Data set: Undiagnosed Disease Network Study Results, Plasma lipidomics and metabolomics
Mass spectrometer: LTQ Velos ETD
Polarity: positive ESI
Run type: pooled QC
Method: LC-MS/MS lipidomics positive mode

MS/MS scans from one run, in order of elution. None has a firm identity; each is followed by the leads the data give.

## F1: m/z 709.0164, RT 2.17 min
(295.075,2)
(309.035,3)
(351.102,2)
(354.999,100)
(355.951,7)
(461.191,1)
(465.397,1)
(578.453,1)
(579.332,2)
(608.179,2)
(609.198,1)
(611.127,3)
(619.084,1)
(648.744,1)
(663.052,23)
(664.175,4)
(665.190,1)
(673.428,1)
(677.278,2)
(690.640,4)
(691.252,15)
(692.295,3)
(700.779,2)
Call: Candidate ion formulas, none certain: C27H17O23+ 0.20. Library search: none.

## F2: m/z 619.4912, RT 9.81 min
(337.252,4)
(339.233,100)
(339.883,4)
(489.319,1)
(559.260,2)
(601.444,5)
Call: Candidate ion formulas, none certain: C38H67O6+ 0.10. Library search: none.

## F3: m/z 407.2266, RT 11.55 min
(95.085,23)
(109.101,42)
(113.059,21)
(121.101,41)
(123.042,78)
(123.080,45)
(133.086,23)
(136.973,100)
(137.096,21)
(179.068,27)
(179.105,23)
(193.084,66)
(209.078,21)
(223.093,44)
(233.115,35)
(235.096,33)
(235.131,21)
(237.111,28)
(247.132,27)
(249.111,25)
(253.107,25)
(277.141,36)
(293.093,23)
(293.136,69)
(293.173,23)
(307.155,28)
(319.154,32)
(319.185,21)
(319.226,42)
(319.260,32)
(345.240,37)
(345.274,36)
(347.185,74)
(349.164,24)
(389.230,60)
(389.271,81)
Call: Fragments with one fitting formula: 133.086 C6H13O3+, 123.080 C8H11O+, 121.101 C9H13+, 109.101 C8H13+, 95.085 C7H11+. No confident formula. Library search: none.

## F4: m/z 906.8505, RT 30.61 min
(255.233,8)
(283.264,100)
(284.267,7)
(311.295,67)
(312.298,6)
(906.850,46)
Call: Tentative composition C57H112NO6+.
Fragment ions: 255.233 C16H31O2+ | 283.264 C18H35O2+ | 311.295 C20H39O2+ | 906.850 C57H112NO6+ precursor
